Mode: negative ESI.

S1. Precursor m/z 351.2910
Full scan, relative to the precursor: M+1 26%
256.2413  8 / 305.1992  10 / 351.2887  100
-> The ion is C22H39O3-. A better scan would help confirm this. Elutes at 528 s.

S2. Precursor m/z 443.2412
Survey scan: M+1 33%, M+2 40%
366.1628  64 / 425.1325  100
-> Best ion formula, uncertain: C20H40ClO8-. Another ion of the same compound would help confirm this. Much of the strong signal is not assigned to this ion. Elutes at 528 s.

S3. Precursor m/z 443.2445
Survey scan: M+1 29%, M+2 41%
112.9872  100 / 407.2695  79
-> The ion is C26H35O6-. A better scan would help confirm this. Estimated probability 0.93. Elutes at 530 s.
Annotated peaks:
- 112.9872: C4HO4-
Possible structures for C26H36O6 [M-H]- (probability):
- Bufotalin, CC(=O)OC1CC2(O)C3CCC4CC(O)CCC4(C)C3CCC2(C)C1c1ccc(=O)oc1 28%
- something else 72%

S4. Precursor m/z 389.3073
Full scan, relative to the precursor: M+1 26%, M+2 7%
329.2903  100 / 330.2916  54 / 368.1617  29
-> The ion is C25H41O3-. A better scan would help confirm this. Much of the strong signal is not assigned to this ion. Elutes at 534 s.

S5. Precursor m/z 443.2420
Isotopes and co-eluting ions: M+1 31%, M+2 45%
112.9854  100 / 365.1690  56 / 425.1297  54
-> The ion is C26H35O6-. A better scan would help confirm this. Much of the strong signal is not assigned to this ion. Elutes at 534 s.

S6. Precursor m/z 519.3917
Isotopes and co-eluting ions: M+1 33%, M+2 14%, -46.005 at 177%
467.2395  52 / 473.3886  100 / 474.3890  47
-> Best ion formula, uncertain: C28H55O8-. A better scan would help confirm this. Elutes at 535 s.

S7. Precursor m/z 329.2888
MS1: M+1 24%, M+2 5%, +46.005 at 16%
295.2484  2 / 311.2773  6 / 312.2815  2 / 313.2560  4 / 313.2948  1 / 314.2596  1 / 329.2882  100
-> Best ion formula, uncertain: C20H41OS-. A better scan would help confirm this. Estimated probability 0.79. Elutes at 537 s.
Annotated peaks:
- 311.2773: C20H39S-
- 313.2560: C19H37OS-
- 329.2882: C20H41OS- precursor

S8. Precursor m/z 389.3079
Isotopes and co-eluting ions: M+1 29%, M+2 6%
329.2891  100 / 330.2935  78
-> The ion is C25H41O3-. A better scan would help confirm this. Much of the strong signal is not assigned to this ion. Elutes at 537 s.

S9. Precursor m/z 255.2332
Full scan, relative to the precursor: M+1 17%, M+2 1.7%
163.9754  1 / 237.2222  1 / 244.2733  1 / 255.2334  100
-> The ion is C16H31O2-. Elutes at 538 s.

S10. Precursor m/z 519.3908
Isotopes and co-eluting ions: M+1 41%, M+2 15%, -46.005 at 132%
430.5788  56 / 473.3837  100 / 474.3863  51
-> Best ion formula, uncertain: C28H55O8-. Much of the strong signal is not assigned to this ion. Elutes at 539 s.

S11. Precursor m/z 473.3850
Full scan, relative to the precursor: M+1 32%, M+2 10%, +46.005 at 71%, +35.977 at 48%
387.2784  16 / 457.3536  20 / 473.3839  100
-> Best ion formula, uncertain: C27H53O6-. Another ion of the same compound would help confirm this. Estimated probability 0.80. Elutes at 540 s.
Annotated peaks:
- 457.3536: C26H49O6-
- 473.3839: C27H53O6- precursor

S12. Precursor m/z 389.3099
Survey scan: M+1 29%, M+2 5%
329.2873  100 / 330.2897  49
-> Best ion formula, uncertain: C22H45O3S-. Another ion of the same compound would help confirm this. Estimated probability 0.55. Elutes at 541 s.
Annotated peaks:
- 329.2873: C20H41OS-

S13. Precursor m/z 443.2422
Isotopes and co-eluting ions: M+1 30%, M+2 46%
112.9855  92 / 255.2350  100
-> Best ion formula, uncertain: C20H40ClO8-. Another ion of the same compound would help confirm this. Elutes at 541 s.

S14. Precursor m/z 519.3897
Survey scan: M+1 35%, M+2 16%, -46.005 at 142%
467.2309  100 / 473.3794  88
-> The ion is C28H55O8-. A better scan would help confirm this. Much of the strong signal is not assigned to this ion. Elutes at 541 s.

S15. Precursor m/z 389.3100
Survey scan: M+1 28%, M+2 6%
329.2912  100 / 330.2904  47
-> Best ion formula, uncertain: C22H45O3S-. Another ion of the same compound would help confirm this. Elutes at 542 s.

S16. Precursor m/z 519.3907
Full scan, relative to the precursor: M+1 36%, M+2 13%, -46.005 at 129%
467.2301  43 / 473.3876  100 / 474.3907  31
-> Best ion formula, uncertain: C28H55O8-. Elutes at 542 s.

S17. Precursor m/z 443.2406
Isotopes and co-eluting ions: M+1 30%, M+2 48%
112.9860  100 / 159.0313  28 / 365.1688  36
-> Best ion formula, uncertain: C20H40ClO8-. Another ion of the same compound would help confirm this. Much of the strong signal is not assigned to this ion. Elutes at 544 s.

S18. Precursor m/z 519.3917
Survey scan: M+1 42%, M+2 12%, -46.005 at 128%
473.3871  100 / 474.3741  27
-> The ion is C28H55O8-. A better scan would help confirm this. Elutes at 544 s.

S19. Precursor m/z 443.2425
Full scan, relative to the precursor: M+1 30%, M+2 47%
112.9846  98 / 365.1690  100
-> The ion is C26H35O6-. A better scan would help confirm this. Much of the strong signal is not assigned to this ion. Elutes at 545 s.

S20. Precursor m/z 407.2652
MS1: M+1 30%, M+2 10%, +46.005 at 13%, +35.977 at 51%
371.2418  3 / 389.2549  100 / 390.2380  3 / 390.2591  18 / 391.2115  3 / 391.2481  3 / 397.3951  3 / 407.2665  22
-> The ion is C20H39O8-. A better scan would help confirm this. Estimated probability 0.91. Elutes at 546 s.
Annotated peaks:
- 389.2549: C20H37O7-
- 407.2665: C20H39O8- precursor

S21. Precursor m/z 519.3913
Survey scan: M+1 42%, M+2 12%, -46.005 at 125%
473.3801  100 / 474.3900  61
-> The ion is C28H55O8-. A better scan would help confirm this. Elutes at 546 s.

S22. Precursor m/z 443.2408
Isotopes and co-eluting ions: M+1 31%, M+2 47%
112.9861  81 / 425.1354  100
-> Best ion formula, uncertain: C20H40ClO8-. Another ion of the same compound would help confirm this. Much of the strong signal is not assigned to this ion. Elutes at 547 s.

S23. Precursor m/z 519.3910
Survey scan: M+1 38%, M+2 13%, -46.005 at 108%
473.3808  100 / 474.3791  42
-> The ion is C28H55O8-. A better scan would help confirm this. Elutes at 548 s.

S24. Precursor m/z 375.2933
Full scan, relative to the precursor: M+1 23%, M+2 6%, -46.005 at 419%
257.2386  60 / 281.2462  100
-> Best ion formula, uncertain: C21H43O3S-. Another ion of the same compound would help confirm this. Elutes at 548 s.

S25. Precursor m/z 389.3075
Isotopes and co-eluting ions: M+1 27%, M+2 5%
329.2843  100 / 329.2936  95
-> The ion is C25H41O3-. A better scan would help confirm this. Estimated probability 0.96. Elutes at 549 s.
Annotated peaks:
- 329.2843: C23H37O-
Possible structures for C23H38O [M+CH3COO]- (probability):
- 3-heptadec-7-enylphenol, CCCCCCCCCC=CCCCCCCc1cccc(O)c1 16%
- something else 84%

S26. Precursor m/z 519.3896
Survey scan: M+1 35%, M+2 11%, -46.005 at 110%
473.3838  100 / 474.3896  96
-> Best ion formula, uncertain: C28H55O8-. Estimated probability 0.72. Elutes at 549 s.
Annotated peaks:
- 473.3838: C27H53O6-

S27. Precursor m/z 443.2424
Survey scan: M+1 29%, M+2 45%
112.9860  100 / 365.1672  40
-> The ion is C26H35O6-. A better scan would help confirm this. Much of the strong signal is not assigned to this ion. Elutes at 551 s.

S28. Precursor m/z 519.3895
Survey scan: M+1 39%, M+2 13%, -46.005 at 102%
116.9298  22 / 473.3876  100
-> The ion is C28H55O8-. A better scan would help confirm this. Elutes at 551 s.

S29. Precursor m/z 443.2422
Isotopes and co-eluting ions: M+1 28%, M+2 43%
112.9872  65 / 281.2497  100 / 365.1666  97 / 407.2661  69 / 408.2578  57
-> The ion is C26H35O6-. A better scan would help confirm this. Much of the strong signal is not assigned to this ion. Elutes at 552 s.

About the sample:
MS platform: Bruker timsTOF
Run type: blank
Dataset: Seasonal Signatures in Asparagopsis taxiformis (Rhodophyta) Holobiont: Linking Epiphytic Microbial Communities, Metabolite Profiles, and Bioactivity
